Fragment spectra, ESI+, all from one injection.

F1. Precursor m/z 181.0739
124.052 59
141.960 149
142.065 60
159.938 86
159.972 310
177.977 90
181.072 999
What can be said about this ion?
Reads as inorganic or metal-containing ion. (p = 0.80). Retention time: 78 s.

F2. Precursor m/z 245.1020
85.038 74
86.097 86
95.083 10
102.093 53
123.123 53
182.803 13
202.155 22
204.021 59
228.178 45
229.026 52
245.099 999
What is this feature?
Small ions: 102.093 C5H12NO+, 86.097 C5H12N+, 85.038 C3H5N2O+. Commonly read as 86.097 (leucine or isoleucine immonium), though other structures fit. Retention time: 122 s.

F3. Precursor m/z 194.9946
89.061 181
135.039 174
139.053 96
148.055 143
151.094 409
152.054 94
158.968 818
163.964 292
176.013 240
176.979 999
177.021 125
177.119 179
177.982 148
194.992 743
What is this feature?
Reads as inorganic or metal-containing ion. A better scan would help confirm this. (p = 0.77). Retention time: 90 s.

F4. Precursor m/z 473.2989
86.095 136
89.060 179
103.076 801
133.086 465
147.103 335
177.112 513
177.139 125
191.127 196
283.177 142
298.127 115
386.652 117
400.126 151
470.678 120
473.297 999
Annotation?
Small ions: 89.060 C4H9O2+, 86.095 C5H12N+. Commonly read as 89.060 (polyethylene glycol unit), 86.095 (leucine or isoleucine immonium), though other structures fit. Retention time: 180 s.

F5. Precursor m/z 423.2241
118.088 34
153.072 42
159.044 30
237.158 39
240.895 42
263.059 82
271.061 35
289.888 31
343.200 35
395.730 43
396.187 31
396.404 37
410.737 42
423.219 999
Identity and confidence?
Best ion formula, uncertain: C17H36NaO10+. Another ion of the same compound would help confirm this. Retention time: 146 s.

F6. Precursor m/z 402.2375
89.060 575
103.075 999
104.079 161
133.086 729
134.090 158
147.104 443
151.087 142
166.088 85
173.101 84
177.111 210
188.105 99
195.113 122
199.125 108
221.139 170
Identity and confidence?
Small ions: 89.060 C4H9O2+. Commonly read as 89.060 (polyethylene glycol unit), though other structures fit. Retention time: 207 s.

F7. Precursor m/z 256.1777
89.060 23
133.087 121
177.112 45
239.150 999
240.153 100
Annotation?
[M+NH4]+ of C10H22O6; best candidate, uncertain: pentaethylene glycol, OCCOCCOCCOCCOCCO. A better scan would help confirm this. (p = 0.70). Retention time: 104 s.
Peak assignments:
- m/z 239.150 C10H23O6+ (NH3 lost)
- m/z 177.112 C8H17O4+ (C2H9NO2 lost)
- m/z 133.087 C6H13O3+
Ranked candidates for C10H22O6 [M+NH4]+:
- pentaethylene glycol, OCCOCCOCCOCCOCCO, p=0.70
- none of these, p=0.30

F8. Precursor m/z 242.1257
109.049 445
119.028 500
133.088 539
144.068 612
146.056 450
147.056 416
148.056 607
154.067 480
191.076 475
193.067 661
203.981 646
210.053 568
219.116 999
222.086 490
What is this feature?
No annotation. Retention time: 162 s.

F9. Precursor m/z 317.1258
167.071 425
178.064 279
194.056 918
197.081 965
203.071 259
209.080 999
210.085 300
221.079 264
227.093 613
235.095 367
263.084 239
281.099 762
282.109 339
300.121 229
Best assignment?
Best ion formula, uncertain: C14H21O8+. Possibly formed in the source. (p = 0.56). Retention time: 138 s.
Peak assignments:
- m/z 281.099 C14H17O6+ (2 H2O lost)
- m/z 235.095 C13H15O4+ (CH6O4 lost)
- m/z 227.093 C11H15O5+ (C3H6O3 lost)
- m/z 221.079 C12H13O4+ (C2H8O4 lost)
- m/z 209.080 C11H13O4+
- m/z 203.071 C12H11O3+
- m/z 197.081 C10H13O4+
- m/z 167.071 C9H11O3+

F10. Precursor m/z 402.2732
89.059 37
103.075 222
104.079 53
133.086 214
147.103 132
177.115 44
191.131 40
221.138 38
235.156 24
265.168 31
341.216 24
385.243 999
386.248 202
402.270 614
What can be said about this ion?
[M+NH4]+ of C17H36O9; best candidate, uncertain: COCCOCCOCCOCCOCCOCCOCCOCCO. (p = 0.52). Retention time: 165 s.
Peak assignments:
- m/z 402.270 C17H40NO9+ (precursor)
- m/z 385.243 C17H37O9+ (NH3 lost)
- m/z 147.103 C7H15O3+
- m/z 133.086 C6H13O3+
- m/z 103.075 C5H11O2+
Ranked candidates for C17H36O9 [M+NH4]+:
- COCCOCCOCCOCCOCCOCCOCCOCCO, p=0.52
- none of these, p=0.48

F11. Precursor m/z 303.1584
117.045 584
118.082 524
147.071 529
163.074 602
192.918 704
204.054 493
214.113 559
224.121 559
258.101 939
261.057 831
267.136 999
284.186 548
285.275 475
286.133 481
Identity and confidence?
Neutral losses: NH3 to 286.133, 2 H2O to 267.136, C2H7N to 258.101. Retention time: 170 s.

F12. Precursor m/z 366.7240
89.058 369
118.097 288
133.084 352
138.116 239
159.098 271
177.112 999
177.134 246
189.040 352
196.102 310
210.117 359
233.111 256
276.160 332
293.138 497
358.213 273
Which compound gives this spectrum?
Small ions: 118.097 C4H12N3O+, 89.058 C4H9O2+. Commonly read as 89.058 (polyethylene glycol unit), though other structures fit. Retention time: 201 s.

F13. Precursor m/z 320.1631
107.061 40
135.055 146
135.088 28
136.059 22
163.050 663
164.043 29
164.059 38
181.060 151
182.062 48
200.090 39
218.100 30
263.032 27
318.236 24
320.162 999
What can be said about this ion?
Formula candidates: C16H22N3O4+ (61% of fragment height). Retention time: 151 s.

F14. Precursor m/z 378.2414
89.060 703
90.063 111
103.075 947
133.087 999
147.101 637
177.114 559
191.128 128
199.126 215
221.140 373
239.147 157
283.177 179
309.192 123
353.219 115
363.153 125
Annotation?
Best ion formula, uncertain: C20H32N3O4+. (p = 0.51). Retention time: 204 s.
Peak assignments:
- m/z 191.128 C9H19O4+
- m/z 147.101 C7H15O3+
- m/z 103.075 C5H11O2+

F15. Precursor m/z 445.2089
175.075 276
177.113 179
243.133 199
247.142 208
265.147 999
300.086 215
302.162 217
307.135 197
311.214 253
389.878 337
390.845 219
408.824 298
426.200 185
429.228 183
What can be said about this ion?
The ion is C21H33O10+. A better scan would help confirm this. Much of the strong signal is not assigned to this ion. Retention time: 153 s.

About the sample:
Organism or sample type: Homo sapiens
MS platform: maXis
Preparation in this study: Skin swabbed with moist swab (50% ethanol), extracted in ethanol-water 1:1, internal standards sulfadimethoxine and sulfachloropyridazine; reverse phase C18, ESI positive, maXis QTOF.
Clinical group: healthy
Material: facial skin swab
Extract: ethanol-water 1:1
Method: C18 reverse phase, ESI positive, maXis
Title: Shiseido skin samples
